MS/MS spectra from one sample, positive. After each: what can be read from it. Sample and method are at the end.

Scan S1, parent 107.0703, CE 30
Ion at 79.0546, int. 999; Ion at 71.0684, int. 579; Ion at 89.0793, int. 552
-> Best ion formula, uncertain: C4H11O3+. A better scan would help confirm this. Some main peaks are unassigned, so the spectrum may be mixed. tR 562 s.

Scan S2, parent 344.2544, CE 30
Ion at 185.1651, int. 999 = C10H21N2O+; Ion at 86.0969, int. 999 = C5H12N+; Ion at 213.1599, int. 941 = C11H21N2O2+; Ion at 72.0809, int. 604 = C4H10N+; Ion at 208.0175, int. 137; Ion at 116.0705, int. 117 = C5H10NO2+; Ion at 231.1703, int. 92 = C11H23N2O3+; Ion at 70.0651, int. 77 = C4H8N+; Ion at 344.2504, int. 69; Ion at 132.1022, int. 64 = C6H14NO2+; Ion at 120.0812, int. 53 = C8H10N+; Ion at 327.0975, int. 47; Ion at 84.0813, int. 42 = C5H10N+; Ion at 326.2441, int. 34; Ion at 55.0545, int. 33; Ion at 263.1396, int. 33; Ion at 267.7014, int. 28
-> [M+H]+ of C17H33N3O4; a weak lead is Val-Leu-Ile, CCC(C)C(NC(=O)C(CC(C)C)NC(=O)C(N)C(C)C)C(=O)O or something close to it. Class: Polypeptides. Confidence 0.51. tR 554 s.
Ranked candidates for C17H33N3O4 [M+H]+: Val-Ile-Ile, CCC(C)C(NC(=O)C(NC(=O)C(N)C(C)C)C(C)CC)C(=O)O (0.06); Val-Ile-Leu, CCC(C)C(NC(=O)C(N)C(C)C)C(=O)NC(CC(C)C)C(=O)O (0.04); Val-Leu-Ile, CCC(C)C(NC(=O)C(CC(C)C)NC(=O)C(N)C(C)C)C(=O)O (0.03); none of these (0.87)

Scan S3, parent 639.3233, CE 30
Ion at 263.1392, int. 999 = C14H19N2O3+; Ion at 331.0816, int. 724 = C17H15O7+; Ion at 116.0707, int. 719 = C5H10NO2+; Ion at 236.1131, int. 612 = C9H18NO6+; Ion at 120.0808, int. 572 = C8H10N+; Ion at 86.0968, int. 506 = C5H12N+; Ion at 295.1664, int. 391 = C15H23N2O4+; Ion at 323.1599, int. 386 = C16H23N2O5+; Ion at 218.1022, int. 385 = C9H16NO5+; Ion at 377.1924, int. 355 = C16H29N2O8+; Ion at 470.2292, int. 325 = C27H34O7+•; Ion at 359.1812, int. 321 = C16H27N2O7+; Ion at 313.1754, int. 313 = C15H25N2O5+; Ion at 506.2482, int. 286 = C22H38N2O11+•; Ion at 331.1876, int. 276 = C15H27N2O6+; Ion at 70.0652, int. 275 = C4H8N+; Ion at 251.1388, int. 240 = C13H19N2O3+; Ion at 349.1977, int. 218 = C15H29N2O7+; Ion at 265.1555, int. 213 = C14H21N2O3+; Ion at 279.1350, int. 213 = C14H19N2O4+; Ion at 72.0809, int. 199 = C4H10N+; Ion at 524.2607, int. 195 = C25H38N3O9+; Ion at 440.2166, int. 189 = C21H32N2O8+•; Ion at 493.1349, int. 186; Ion at 84.0812, int. 181 = C5H10N+; Ion at 341.1711, int. 172 = C16H25N2O6+; Ion at 488.2398, int. 160 = C25H34N3O7+; Ion at 269.1507, int. 155 = C13H21N2O4+; Ion at 187.1440, int. 154 = C9H19N2O2+; Ion at 200.0917, int. 152 = C9H14NO4+; Ion at 621.3088, int. 147; Ion at 221.1287, int. 145 = C12H17N2O2+; Ion at 293.1498, int. 130 = C15H21N2O4+; Ion at 585.2912, int. 120 = C30H41N4O8+ loss of 3 H2O; Ion at 555.2809, int. 117; Ion at 253.1548, int. 104 = C13H21N2O3+
-> Likely formula C30H46N4O11 ([M+H]+, ion C30H47N4O11+). Class: Carboxylic acids and derivatives. A better scan would help confirm this. Confidence 0.89. tR 566 s.
Ranked candidates for C30H46N4O11 [M+H]+: CCC(C)C(NC(=O)C(NCC(=O)C(O)C(O)C(O)CO)C(C)O)C(=O)NC(Cc1ccccc1)C(=O)N1CCCC1C(=O)O (in silico) (0.18); none of these (0.82)

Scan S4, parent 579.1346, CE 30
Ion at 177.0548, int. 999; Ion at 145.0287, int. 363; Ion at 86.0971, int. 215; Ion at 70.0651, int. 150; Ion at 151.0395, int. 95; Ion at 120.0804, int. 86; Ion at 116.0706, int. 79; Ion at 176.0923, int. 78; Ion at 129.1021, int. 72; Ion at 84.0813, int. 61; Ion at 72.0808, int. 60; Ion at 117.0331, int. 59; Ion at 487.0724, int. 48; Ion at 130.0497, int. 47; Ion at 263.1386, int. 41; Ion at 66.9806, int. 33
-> Fragments with one fitting formula: 129.1021 C6H13N2O+, 120.0804 C8H10N+, 117.0331 C8H5O+, 116.0706 C5H10NO2+, 84.0813 C5H10N+, 72.0808 C4H10N+, 70.0651 C4H8N+. Formula: undetermined. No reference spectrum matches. tR 573 s.

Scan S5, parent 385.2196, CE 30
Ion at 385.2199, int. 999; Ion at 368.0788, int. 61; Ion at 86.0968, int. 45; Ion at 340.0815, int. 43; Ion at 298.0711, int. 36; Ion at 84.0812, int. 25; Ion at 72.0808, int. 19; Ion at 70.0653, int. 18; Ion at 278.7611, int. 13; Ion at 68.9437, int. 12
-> Fragments with one fitting formula: 86.0968 C5H12N+, 84.0812 C5H10N+, 72.0808 C4H10N+, 70.0653 C4H8N+. Formula: undetermined. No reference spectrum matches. tR 563 s.

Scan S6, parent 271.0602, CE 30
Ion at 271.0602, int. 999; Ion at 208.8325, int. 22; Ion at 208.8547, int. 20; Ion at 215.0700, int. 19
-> Best ion formula, uncertain: C15H11O5+. tR 574 s.

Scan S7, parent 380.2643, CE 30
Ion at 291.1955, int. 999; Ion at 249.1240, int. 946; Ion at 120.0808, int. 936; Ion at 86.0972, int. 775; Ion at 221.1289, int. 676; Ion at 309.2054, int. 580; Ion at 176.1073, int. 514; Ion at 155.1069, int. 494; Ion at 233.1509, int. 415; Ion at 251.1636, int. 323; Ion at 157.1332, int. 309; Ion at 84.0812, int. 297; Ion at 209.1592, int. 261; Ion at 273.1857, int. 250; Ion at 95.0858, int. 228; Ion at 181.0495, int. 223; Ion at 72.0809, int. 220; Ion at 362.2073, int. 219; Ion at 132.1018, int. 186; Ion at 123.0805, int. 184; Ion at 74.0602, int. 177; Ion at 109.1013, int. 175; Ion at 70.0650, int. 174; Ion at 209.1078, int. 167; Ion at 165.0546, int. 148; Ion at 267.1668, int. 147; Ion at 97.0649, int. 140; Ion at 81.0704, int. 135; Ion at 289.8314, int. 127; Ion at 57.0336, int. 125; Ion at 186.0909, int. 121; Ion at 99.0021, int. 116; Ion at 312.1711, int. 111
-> Fragments with one fitting formula: 157.1332 C8H17N2O+, 155.1069 C9H15O2+, 132.1018 C6H14NO2+, 123.0805 C8H11O+, 120.0808 C8H10N+, 109.1013 C8H13+, 97.0649 C6H9O+, 95.0858 C7H11+, 84.0812 C5H10N+, 81.0704 C6H9+, 74.0602 C3H8NO+, 72.0809 C4H10N+, 70.0650 C4H8N+, 57.0336 C3H5O+. Formula: undetermined. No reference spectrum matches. tR 559 s.

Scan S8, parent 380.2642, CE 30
Ion at 86.0968, int. 999; Ion at 291.1967, int. 908 = C18H27O3+ loss of H11NO4; Ion at 84.0810, int. 736; Ion at 209.1732, int. 666; Ion at 70.0652, int. 662; Ion at 380.2658, int. 527 = precursor; Ion at 72.0809, int. 495; Ion at 109.1012, int. 479 = C8H13+; Ion at 109.0650, int. 401 = C7H9O+; Ion at 209.1308, int. 343; Ion at 81.9903, int. 338; Ion at 112.1030, int. 320; Ion at 111.9578, int. 312; Ion at 116.0700, int. 295
-> Best ion formula, uncertain: C18H38NO7+. Confidence 0.67. tR 555 s.

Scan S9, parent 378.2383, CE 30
Ion at 233.1652, int. 999 = C14H21N2O+; Ion at 120.0809, int. 797 = C8H10N+; Ion at 86.0969, int. 786 = C5H12N+; Ion at 261.1596, int. 581 = C15H21N2O2+; Ion at 319.1650, int. 355 = C17H23N2O4+ loss of C3H9N; Ion at 318.1809, int. 152 = C17H24N3O3+ loss of C3H8O; Ion at 208.0456, int. 143; Ion at 273.1603, int. 141 = C16H21N2O2+; Ion at 70.0651, int. 115 = C4H8N+; Ion at 69.0699, int. 88 = C5H9+; Ion at 84.0815, int. 60 = C5H10N+; Ion at 72.0806, int. 58 = C4H10N+; Ion at 51.0219, int. 45; Ion at 51.0249, int. 44; Ion at 251.2349, int. 42; Ion at 201.9861, int. 41
-> [M+H]+ of C20H31N3O4; a weak lead is Ile-Phe-Val, CCC(C)C(N)C(=O)NC(Cc1ccccc1)C(=O)NC(C(=O)O)C(C)C or something close to it. Confidence 0.53. tR 567 s.
Ranked candidates for C20H31N3O4 [M+H]+: Ile-Phe-Val, CCC(C)C(N)C(=O)NC(Cc1ccccc1)C(=O)NC(C(=O)O)C(C)C (0.53); none of these (0.47)

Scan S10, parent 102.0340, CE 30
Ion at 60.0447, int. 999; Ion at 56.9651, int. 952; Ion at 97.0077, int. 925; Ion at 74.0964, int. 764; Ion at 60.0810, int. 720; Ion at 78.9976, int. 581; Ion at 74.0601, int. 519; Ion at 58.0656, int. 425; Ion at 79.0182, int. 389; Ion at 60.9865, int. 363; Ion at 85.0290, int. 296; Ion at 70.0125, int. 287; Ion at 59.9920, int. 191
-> Formula: undetermined. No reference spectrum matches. The spectrum may be mixed. tR 570 s.

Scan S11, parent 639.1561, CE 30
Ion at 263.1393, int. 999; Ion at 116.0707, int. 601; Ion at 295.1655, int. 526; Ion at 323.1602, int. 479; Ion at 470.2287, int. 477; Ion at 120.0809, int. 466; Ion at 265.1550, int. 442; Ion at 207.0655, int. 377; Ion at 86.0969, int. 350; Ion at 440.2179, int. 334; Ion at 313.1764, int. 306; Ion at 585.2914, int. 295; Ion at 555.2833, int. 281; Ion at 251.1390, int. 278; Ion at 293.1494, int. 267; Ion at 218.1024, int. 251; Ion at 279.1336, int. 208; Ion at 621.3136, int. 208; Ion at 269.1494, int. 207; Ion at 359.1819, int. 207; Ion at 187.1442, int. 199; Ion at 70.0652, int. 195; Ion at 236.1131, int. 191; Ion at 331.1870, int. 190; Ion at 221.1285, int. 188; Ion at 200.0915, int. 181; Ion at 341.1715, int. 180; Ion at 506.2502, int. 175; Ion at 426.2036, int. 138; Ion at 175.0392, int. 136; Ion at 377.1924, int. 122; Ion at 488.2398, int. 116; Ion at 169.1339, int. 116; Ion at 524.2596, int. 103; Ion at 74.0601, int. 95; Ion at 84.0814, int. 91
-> Fragments with one fitting formula: 169.1339 C9H17N2O+, 120.0809 C8H10N+, 116.0707 C5H10NO2+, 86.0969 C5H12N+, 84.0814 C5H10N+, 74.0601 C3H8NO+, 70.0652 C4H8N+. Formula: undetermined. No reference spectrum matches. The spectrum may be mixed. tR 554 s.

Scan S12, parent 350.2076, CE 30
Ion at 86.0970, int. 999 = C5H12N+; Ion at 157.1337, int. 885 = C8H17N2O+; Ion at 185.1286, int. 661 = C9H17N2O2+; Ion at 166.0865, int. 226 = C9H12NO2+; Ion at 120.0809, int. 214 = C8H10N+; Ion at 116.0707, int. 66 = C5H10NO2+; Ion at 70.0650, int. 41 = C4H8N+; Ion at 304.1297, int. 40; Ion at 279.1708, int. 39; Ion at 84.0812, int. 33
-> [M+H]+ of C18H27N3O4; a weak lead is Ile-Ala-Phe, CCC(C)C(N)C(=O)NC(C)C(=O)NC(Cc1ccccc1)C(=O)O or something close to it. Class: Polypeptides. Confidence 0.53. tR 566 s.
Ranked candidates for C18H27N3O4 [M+H]+: Ile-Ala-Phe, CCC(C)C(N)C(=O)NC(C)C(=O)NC(Cc1ccccc1)C(=O)O (0.42); Leu-Ala-Phe, CC(C)CC(N)C(=O)NC(C)C(=O)NC(Cc1ccccc1)C(=O)O (0.06); none of these (0.52)

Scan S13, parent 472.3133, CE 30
Ion at 86.0968, int. 999 = C5H12N+; Ion at 70.0652, int. 381 = C4H8N+; Ion at 72.0807, int. 245 = C4H10N+; Ion at 242.1502, int. 242 = C11H20N3O3+; Ion at 143.1183, int. 239 = C7H15N2O+; Ion at 327.2397, int. 235 = C16H31N4O3+; Ion at 355.2343, int. 215 = C17H31N4O4+; Ion at 242.1140, int. 210 = C10H16N3O4+; Ion at 157.1340, int. 208 = C8H17N2O+; Ion at 171.0762, int. 158 = C7H11N2O3+; Ion at 84.0814, int. 152 = C5H10N+; Ion at 185.1289, int. 130 = C9H17N2O2+; Ion at 171.1126, int. 129 = C8H15N2O2+; Ion at 288.1908, int. 112; Ion at 230.1567, int. 110; Ion at 215.1382, int. 107; Ion at 110.0716, int. 105 = C5H8N3+; Ion at 116.0709, int. 86 = C5H10NO2+; Ion at 454.3003, int. 81; Ion at 229.1550, int. 76 = C11H21N2O3+; Ion at 147.1130, int. 75 = C6H15N2O2+; Ion at 264.1243, int. 74; Ion at 129.1027, int. 73 = C6H13N2O+; Ion at 231.1716, int. 69; Ion at 120.0804, int. 67 = C8H10N+; Ion at 236.1113, int. 65; Ion at 196.1417, int. 62; Ion at 253.1895, int. 60
-> Best ion formula, uncertain: C22H42N5O6+. Confidence 0.81. tR 559 s.

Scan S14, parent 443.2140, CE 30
Ion at 397.2086, int. 999 = C18H29N4O6+ loss of CH2O2; Ion at 86.0969, int. 475 = C5H12N+; Ion at 284.1254, int. 314; Ion at 298.1405, int. 270 = C13H20N3O5+; Ion at 70.0288, int. 269 = C3H4NO+; Ion at 183.1129, int. 198 = C9H15N2O2+; Ion at 72.0807, int. 189 = C4H10N+; Ion at 266.1134, int. 177 = C12H16N3O4+; Ion at 70.0650, int. 167 = C4H8N+; Ion at 84.0812, int. 144 = C5H10N+; Ion at 141.1020, int. 132 = C7H13N2O+; Ion at 425.2050, int. 132 = C19H29N4O7+ loss of H2O; Ion at 379.1984, int. 131 = C18H27N4O5+ loss of CH2O2 + H2O; Ion at 280.1295, int. 99 = C13H18N3O4+; Ion at 169.0975, int. 98 = C8H13N2O2+; Ion at 116.0708, int. 95 = C5H10NO2+; Ion at 120.0806, int. 90 = C8H10N+; Ion at 129.1023, int. 81 = C6H13N2O+; Ion at 155.1174, int. 72 = C8H15N2O+; Ion at 282.1828, int. 57; Ion at 156.0770, int. 56 = C6H10N3O2+; Ion at 84.0446, int. 56 = C4H6NO+; Ion at 87.0554, int. 54 = C3H7N2O+; Ion at 310.2139, int. 48; Ion at 347.3617, int. 46; Ion at 185.0570, int. 45; Ion at 197.0147, int. 41; Ion at 159.9095, int. 41; Ion at 123.9426, int. 40
-> Likely formula C19H30N4O8 ([M+H]+, ion C19H31N4O8+). Confidence 0.75. tR 569 s.

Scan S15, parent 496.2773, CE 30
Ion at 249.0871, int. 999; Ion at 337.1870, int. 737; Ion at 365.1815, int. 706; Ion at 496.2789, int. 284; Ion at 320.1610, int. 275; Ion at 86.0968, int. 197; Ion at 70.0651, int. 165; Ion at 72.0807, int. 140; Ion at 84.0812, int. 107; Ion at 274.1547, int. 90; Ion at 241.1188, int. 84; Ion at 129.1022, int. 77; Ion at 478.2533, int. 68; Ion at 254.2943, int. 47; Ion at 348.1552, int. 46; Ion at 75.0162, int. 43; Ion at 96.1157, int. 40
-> Fragments with one fitting formula: 129.1022 C6H13N2O+, 86.0968 C5H12N+, 84.0812 C5H10N+, 72.0807 C4H10N+, 70.0651 C4H8N+. Ranked ion formulas (unconfirmed): C23H38N5O7+, score 0.16. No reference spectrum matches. tR 572 s.

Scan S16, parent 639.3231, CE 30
Ion at 86.0968, int. 999 = C5H12N+; Ion at 263.1396, int. 877 = C14H19N2O3+; Ion at 116.0708, int. 778 = C5H10NO2+; Ion at 120.0807, int. 761 = C8H10N+; Ion at 236.1124, int. 654 = C9H18NO6+; Ion at 70.0651, int. 540 = C4H8N+; Ion at 331.0807, int. 483 = C17H15O7+; Ion at 218.1020, int. 419 = C9H16NO5+; Ion at 506.2462, int. 409 = C22H38N2O11+•; Ion at 136.0755, int. 398 = C8H10NO+; Ion at 377.1920, int. 365 = C16H29N2O8+; Ion at 74.0599, int. 364 = C3H8NO+; Ion at 84.0808, int. 358 = C5H10N+; Ion at 349.1966, int. 351; Ion at 72.0806, int. 299 = C4H10N+; Ion at 323.1603, int. 270 = C16H23N2O5+; Ion at 251.1403, int. 221 = C13H19N2O3+; Ion at 524.2599, int. 209 = C25H38N3O9+; Ion at 245.0755, int. 209; Ion at 129.1021, int. 209 = C6H13N2O+; Ion at 359.1804, int. 209; Ion at 639.3221, int. 197 = precursor; Ion at 110.0714, int. 178 = C5H8N3+; Ion at 313.1734, int. 174; Ion at 104.0528, int. 167; Ion at 331.1883, int. 165 = C18H25N3O3+•; Ion at 470.2289, int. 165 = C27H34O7+•; Ion at 462.1413, int. 162; Ion at 253.1542, int. 161 = C13H21N2O3+; Ion at 429.4720, int. 143; Ion at 560.9342, int. 143; Ion at 110.1471, int. 126
-> Likely formula C30H46N4O11 ([M+H]+, ion C30H47N4O11+). Class: Carboxylic acids and derivatives. A better scan would help confirm this. Confidence 0.87. tR 572 s.
Ranked candidates for C30H46N4O11 [M+H]+: CCC(C)C(NC(=O)C(NCC(=O)C(O)C(O)C(O)CO)C(C)O)C(=O)NC(Cc1ccccc1)C(=O)N1CCCC1C(=O)O (in silico) (0.08); CC(C)CC(NC(=O)C(NCC(=O)C(O)C(O)C(O)CO)C(C)O)C(=O)NC(Cc1ccccc1)C(=O)N1CCCC1C(=O)O (in silico) (0.06); none of these (0.86)

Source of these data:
Mass spectrometer: Thermo Q Exactive Orbitrap
Sample metadata: run type: pooled QC; chromatography: Reversed phase; Thermo Hypersil GOLD aQ (100 x 2.1mm,1.9um); material: Feces
Data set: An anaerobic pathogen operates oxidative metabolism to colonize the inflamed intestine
